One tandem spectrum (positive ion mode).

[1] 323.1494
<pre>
	{231.1384, 100} C15H19O2+ loss of C2H4O4
	{259.1333, 96} C16H19O3+ loss of CH2O2 + H2O
	{59.0497, 70} C3H7O+
	{215.1435, 52} C15H19O+
	{213.1281, 51} C15H17O+
	{131.0709, 49} C6H11O3+
	{171.1173, 45} C13H15+
	{95.0857, 36} C7H11+
	{195.1179, 34} C15H15+
	{81.0702, 33} C6H9+
	{258.1575, 33}
	{305.1749, 27}
	{93.0701, 26} C7H9+
	{197.1334, 25} C15H17+
</pre>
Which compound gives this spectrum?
Ion C17H23O6+, likely [M+H]+ of C17H22O6; structure open. Observed at 2.9 min.
Possible structures for C17H22O6 [M+H]+ (probability): CC(C)(C)C12CC3OC(=O)C4(CCCC34C13COC(=O)C3O)O2, p=18%; O=C1OC(=O)C2CC(CC3CCC4C(=O)OC(O)C4C3)CCC12, p=6%; CC(C)(C)C1CC2OC(=O)C34CCCC23C12C(OC(=O)C2O)O4, p=5%; CC1(O)OC(=O)C2CCC(C3CCC4C(=O)OC(=O)C4C3)CC21, p=4%; other, p=67%

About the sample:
Sample origin: Mus musculus
Acquired on: Q-Exactive
Preparation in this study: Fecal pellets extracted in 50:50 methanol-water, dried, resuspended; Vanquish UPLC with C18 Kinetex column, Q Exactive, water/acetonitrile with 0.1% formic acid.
Material: feces
Study: assorted dataset
MassIVE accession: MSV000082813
